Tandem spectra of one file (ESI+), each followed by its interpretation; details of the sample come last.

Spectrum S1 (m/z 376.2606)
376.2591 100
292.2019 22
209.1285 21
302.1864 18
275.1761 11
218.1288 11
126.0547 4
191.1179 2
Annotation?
Tentatively CC(C)(C)C(=O)Nc1cc(NC(=O)C(C)(C)C)cc(NC(=O)C(C)(C)C)c1 (C21H33N3O3, [M+H]+). It comes off at 628 s.
Fragment ions: 126.0547 C6H8NO2+; 191.1179 C11H15N2O+; 209.1285 C11H17N2O2+; 218.1288 C12H16N3O+; 275.1761 C16H23N2O2+; 292.2019 C16H26N3O2+ (loss of C5H8O); 302.1864 C17H24N3O2+ (loss of C4H10O); 376.2591 C21H34N3O3+ precursor
Chance of each structure for C21H33N3O3 [M+H]+: CC(C)(C)C(=O)Nc1cc(NC(=O)C(C)(C)C)cc(NC(=O)C(C)(C)C)c1 (69%); not listed (31%)

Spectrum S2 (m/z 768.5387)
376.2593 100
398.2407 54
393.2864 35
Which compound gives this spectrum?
Tentatively CC(C)(C)C(=O)Nc1cc(NC(=O)C(C)(C)C)cc(NC(=O)C(C)(C)C)c1 (C21H33N3O3, [2M+NH4]+). This ion alone may not settle the call. It comes off at 630 s.
Fragment ions: 376.2593 C21H34N3O3+; 393.2864 C21H37N4O3+; 398.2407 C18H32N5O5+

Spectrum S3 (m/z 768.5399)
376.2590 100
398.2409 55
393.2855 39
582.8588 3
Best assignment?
Best ion formula, uncertain: C42H70N7O6+. This ion alone may not settle the call. It comes off at 631 s.
Fragment ions: 376.2590 C21H34N3O3+; 393.2855 C21H37N4O3+

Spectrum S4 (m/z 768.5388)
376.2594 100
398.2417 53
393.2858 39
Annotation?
Tentatively CC(C)(C)C(=O)Nc1cc(NC(=O)C(C)(C)C)cc(NC(=O)C(C)(C)C)c1 (C21H33N3O3, [2M+NH4]+). This ion alone may not settle the call. It comes off at 632 s.
Fragment ions: 376.2594 C21H34N3O3+; 393.2858 C21H37N4O3+

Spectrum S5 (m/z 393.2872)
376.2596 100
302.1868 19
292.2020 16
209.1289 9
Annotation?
Tentatively CC(C)(C)C(=O)Nc1cc(NC(=O)C(C)(C)C)cc(NC(=O)C(C)(C)C)c1 (C21H33N3O3, [M+NH4]+). It comes off at 633 s.
Fragment ions: 209.1289 C11H17N2O2+; 292.2020 C16H26N3O2+; 302.1868 C19H26O3+•; 376.2596 C21H34N3O3+ (loss of NH3)
Chance of each structure for C21H33N3O3 [M+NH4]+: CC(C)(C)C(=O)Nc1cc(NC(=O)C(C)(C)C)cc(NC(=O)C(C)(C)C)c1 (65%); N-[3,5-bis(2-methylbutanoylamino)phenyl]-2-methylbutanamide, CCC(C)C(=O)Nc1cc(NC(=O)C(C)CC)cc(NC(=O)C(C)CC)c1 (5%); not listed (30%)

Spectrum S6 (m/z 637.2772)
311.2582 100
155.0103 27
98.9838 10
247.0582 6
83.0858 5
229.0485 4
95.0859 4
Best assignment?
Ranked ion formulas (unconfirmed): C37H42NaO8+, score 0.23. It comes off at 645 s.

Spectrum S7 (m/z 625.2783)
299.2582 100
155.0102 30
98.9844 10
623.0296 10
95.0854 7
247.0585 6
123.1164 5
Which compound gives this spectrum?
Likely formula C24H50O14P2 ([M+H]+, ion C24H51O14P2+). It comes off at 646 s.
Fragment ions: 95.0854 C7H11+; 98.9844 H4O4P+; 123.1164 C9H15+; 155.0102 C3H8O5P+; 299.2582 C18H35O3+
Chance of each structure for C24H50O14P2 [M+H]+: CCC(C)CCCCCCCCCCC(=O)OCC(O)COP(=O)(O)OCC(O)COP(=O)(O)OCC(O)CO (in silico) (9%); CCCCCCCCCCCCCCC(=O)OCC(O)COP(=O)(O)OCC(O)COP(=O)(O)OCC(O)CO (in silico) (5%); CC(C)CCCCCCCCCCCC(=O)OCC(O)COP(=O)(O)OCC(O)COP(=O)(O)OCC(O)CO (in silico) (4%); not listed (82%)

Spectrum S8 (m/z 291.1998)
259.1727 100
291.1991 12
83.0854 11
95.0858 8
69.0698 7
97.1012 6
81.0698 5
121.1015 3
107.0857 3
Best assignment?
Neutral losses: CH4O to 259.1727. Low-mass fragments fit 97.1012 C7H13+, 83.0854 C6H11+, 69.0698 C5H9+. Ranked ion formulas (unconfirmed): C15H31O3S+, score 0.36. It comes off at 668 s.

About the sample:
Organism or sample type: Vibrio
Acquired on: impact II
Sample: extract: Wet; strain: Ofav3-11; medium: agar
Study: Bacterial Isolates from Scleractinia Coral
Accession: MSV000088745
